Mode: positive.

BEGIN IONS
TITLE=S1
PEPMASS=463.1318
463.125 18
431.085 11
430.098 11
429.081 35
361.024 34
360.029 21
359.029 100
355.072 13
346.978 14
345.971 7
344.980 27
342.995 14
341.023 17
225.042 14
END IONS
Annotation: Likely siloxane background ion. This scan alone may not settle the call. Confidence 0.93. Observed at 7.5 min.

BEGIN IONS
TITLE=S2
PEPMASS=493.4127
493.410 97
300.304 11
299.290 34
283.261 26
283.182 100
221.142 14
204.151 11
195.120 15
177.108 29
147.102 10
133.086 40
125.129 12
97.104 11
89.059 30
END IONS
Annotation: Tentative composition C27H57O7+. This scan alone may not settle the call. Some main peaks are unassigned, so the spectrum may be mixed. Observed at 7.5 min.

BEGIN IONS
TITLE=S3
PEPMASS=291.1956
180.073 29
179.070 85 C10H11O3+
162.058 8
161.059 100 C10H9O2+
END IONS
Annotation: Tentatively Octinoxate, CCCCC(CC)COC(=O)C=Cc1ccc(OC)cc1 (C18H26O3, [M+H]+). Class: Cinnamic acids and derivatives. Confidence 0.65. Observed at 7.1 min.
Chance of each structure for C18H26O3 [M+H]+: Octinoxate, CCCCC(CC)COC(=O)C=Cc1ccc(OC)cc1, p=0.65; octyl 3-(4-methoxyphenyl)prop-2-enoate, CCCCCCCCOC(=O)C=Cc1ccc(OC)cc1, p=0.07; octan-2-yl (E)-3-(4-methoxyphenyl)prop-2-enoate, CCCCCCC(C)OC(=O)C=Cc1ccc(OC)cc1, p=0.05; other, p=0.23

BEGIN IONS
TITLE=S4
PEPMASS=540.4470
540.445 100 precursor
525.420 7
524.423 21
523.418 64 C28H59O8+ (loss of NH3)
329.305 6
327.198 6
285.278 5 C18H37O2+
283.172 4
239.147 4 C10H23O6+
177.113 17
134.088 4
133.085 29
117.090 3 C6H13O2+
89.058 8
END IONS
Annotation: C28H62NO8+; most likely C28H58O8 as [M+NH4]+. No structure assigned. Class: Organooxygen compounds. Confidence 0.89. Observed at 7.2 min.
Chance of each structure for C28H58O8 [M+NH4]+: CCCCCCCCCCCCCCOCCOCCOCCOCCOCCOCCOCCO, p=0.46; other, p=0.54

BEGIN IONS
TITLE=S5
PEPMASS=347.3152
347.318 59 precursor
331.285 4 C19H39O4+ (loss of CH4)
285.277 11 C18H37O2+ (loss of C2H6O2)
152.105 8
151.096 100 C6H15O4+
134.086 8
133.087 15
128.152 5
125.138 10
111.119 8
107.068 18
89.060 61
85.100 5
83.086 7 C6H11+
END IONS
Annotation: Tentatively 2-[2-(2-tetradecoxyethoxy)ethoxy]ethanol, CCCCCCCCCCCCCCOCCOCCOCCO or a related isomer (C20H42O4, [M+H]+). Class: Organooxygen compounds. Confidence 0.50. Observed at 7.3 min.
Chance of each structure for C20H42O4 [M+H]+: 2-[2-(2-tetradecoxyethoxy)ethoxy]ethanol, CCCCCCCCCCCCCCOCCOCCOCCO, p=0.50; other, p=0.50

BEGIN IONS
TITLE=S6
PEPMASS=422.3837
422.379 6
407.365 8
406.361 32
405.359 100 C23H49O5+ (loss of NH3)
362.353 2
361.333 6 C21H45O4+ (loss of C2H7NO)
263.129 3
196.126 2
195.122 29 C8H19O5+
177.113 9
151.100 2
133.085 4
90.064 4
89.059 3
END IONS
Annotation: Tentatively 2-[2-[2-(2-pentadecoxyethoxy)ethoxy]ethoxy]ethanol, CCCCCCCCCCCCCCCOCCOCCOCCOCCO or a related isomer (C23H48O5, [M+NH4]+). Class: Organooxygen compounds. Confidence 0.64. Observed at 7.6 min.
Chance of each structure for C23H48O5 [M+NH4]+: 2-[2-[2-(2-pentadecoxyethoxy)ethoxy]ethoxy]ethanol, CCCCCCCCCCCCCCCOCCOCCOCCOCCO, p=0.64; other, p=0.36

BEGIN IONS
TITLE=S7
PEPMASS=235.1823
235.181 100 precursor
210.962 5
193.989 3
173.106 2 C11H13N2+ (loss of C3H10O)
173.075 3
86.096 13 C5H12N+
END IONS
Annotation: C14H23N2O+; most likely C14H22N2O as [M+H]+. No structure assigned. This scan alone may not settle the call. Confidence 0.81. Observed at 7.6 min.

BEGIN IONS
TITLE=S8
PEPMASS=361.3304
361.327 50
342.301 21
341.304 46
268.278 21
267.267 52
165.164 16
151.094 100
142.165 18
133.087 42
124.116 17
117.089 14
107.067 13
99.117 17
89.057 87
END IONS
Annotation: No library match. Formula: undetermined. Small ions: 99.117 C7H15+. Observed at 7.6 min.

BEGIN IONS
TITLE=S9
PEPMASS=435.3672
435.367 100 precursor
329.306 4 C20H41O3+
285.276 8 C18H37O2+
241.258 8
240.153 6
239.150 50 C10H23O6+
221.135 4
197.223 5
196.127 4
177.114 26
133.085 29
127.146 4
113.134 4 C8H17+
89.056 10
END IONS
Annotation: C24H51O6+; most likely C24H50O6 as [M+H]+. No structure assigned. This scan alone may not settle the call. Confidence 0.90. Observed at 7.2 min.
Chance of each structure for C24H50O6 [M+H]+: CCCCCCCCCCCCCCOCCOCCOCCOCCOCCO, p=0.41; CCCCCCCCOCCOCCOCCOCCOCCOCCCCCC, p=0.20; CCCCCCCOCCOCCOCCOCCOCCOCCCCCCC, p=0.06; other, p=0.33

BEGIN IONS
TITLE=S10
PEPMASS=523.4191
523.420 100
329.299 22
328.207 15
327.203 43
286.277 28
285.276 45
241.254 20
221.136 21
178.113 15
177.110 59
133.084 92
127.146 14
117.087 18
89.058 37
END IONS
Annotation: Composition C28H59O8+; not identified further. This scan alone may not settle the call. Some main peaks are unassigned, so the spectrum may be mixed. Observed at 7.2 min.

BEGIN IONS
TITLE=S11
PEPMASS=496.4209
496.421 63 precursor
481.405 8
480.398 32
479.394 100 C26H55O7+ (loss of NH3)
435.372 3
329.307 5
285.276 6
283.177 13
265.168 3
221.138 4
177.112 13
133.086 15
127.149 3
89.059 6
END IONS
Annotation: Tentatively 3,6,9,12,15,18-Hexaoxadotriacontan-1-ol, CCCCCCCCCCCCCCOCCOCCOCCOCCOCCOCCO or a related isomer (C26H54O7, [M+NH4]+). Class: Organooxygen compounds. Confidence 0.66. Observed at 7.2 min.
Chance of each structure for C26H54O7 [M+NH4]+: 3,6,9,12,15,18-Hexaoxadotriacontan-1-ol, CCCCCCCCCCCCCCOCCOCCOCCOCCOCCOCCO, p=0.66; other, p=0.34

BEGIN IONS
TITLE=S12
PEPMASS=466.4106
466.409 27 precursor
451.392 3
450.389 31
449.385 100 C25H53O6+ (loss of NH3)
409.374 3
343.319 3
255.277 3
239.152 16
235.185 3
211.247 4
177.115 4
133.087 14
107.080 3
89.059 3
END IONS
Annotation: Tentative composition C25H56NO6+. This ion alone may not settle the call. Confidence 0.72. Observed at 7.5 min.

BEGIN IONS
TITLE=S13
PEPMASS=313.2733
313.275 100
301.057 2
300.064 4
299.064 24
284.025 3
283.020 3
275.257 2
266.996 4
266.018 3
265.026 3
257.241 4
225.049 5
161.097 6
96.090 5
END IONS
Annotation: Tentative composition C19H37O3+. This scan alone may not settle the call. Observed at 7.1 min.

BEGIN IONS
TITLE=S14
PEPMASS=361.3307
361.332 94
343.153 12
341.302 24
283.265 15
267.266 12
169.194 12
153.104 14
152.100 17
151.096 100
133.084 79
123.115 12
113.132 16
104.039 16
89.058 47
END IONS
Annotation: Tentatively 2-[2-(2-pentadecoxyethoxy)ethoxy]ethanol, CCCCCCCCCCCCCCCOCCOCCOCCO or a related isomer (C21H44O4, [M+H]+). Observed at 7.6 min.

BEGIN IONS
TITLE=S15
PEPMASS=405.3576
405.357 100 precursor
403.337 5
299.290 7
195.121 73 C8H19O5+
157.014 5
146.077 4
141.163 4 C10H21+
135.100 5
133.089 24
117.094 6
107.068 8
101.066 4
90.060 5
89.061 7
END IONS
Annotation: C23H49O5+; most likely C23H48O5 as [M+H]+. No structure assigned. This scan alone may not settle the call. Confidence 0.88. Observed at 7.6 min.
Chance of each structure for C23H48O5 [M+H]+: 2-[2-[2-(2-pentadecoxyethoxy)ethoxy]ethoxy]ethanol, CCCCCCCCCCCCCCCOCCOCCOCCOCCO, p=0.25; 2-[2-[2-(4-tridecoxybutoxy)ethoxy]ethoxy]ethanol, CCCCCCCCCCCCCOCCCCOCCOCCOCCO, p=0.04; 1-[2-[2-[2-(2-pentoxyethoxy)ethoxy]ethoxy]ethoxy]decane, CCCCCCCCCCOCCOCCOCCOCCOCCCCC, p=0.04; 1-[2-[2-[2-(2-heptoxyethoxy)ethoxy]ethoxy]ethoxy]octane, CCCCCCCCOCCOCCOCCOCCOCCCCCCC, p=0.03; 2-[2-[2-(2-pentadecan-8-yloxyethoxy)ethoxy]ethoxy]ethanol, CCCCCCCC(CCCCCCC)OCCOCCOCCOCCO, p=0.03; other, p=0.61

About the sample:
Source: Homo sapiens
Mass spectrometer: maXis
Preparation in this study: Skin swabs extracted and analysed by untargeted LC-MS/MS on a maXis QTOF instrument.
Material: skin swab
Clinical group: psoriasis
Project: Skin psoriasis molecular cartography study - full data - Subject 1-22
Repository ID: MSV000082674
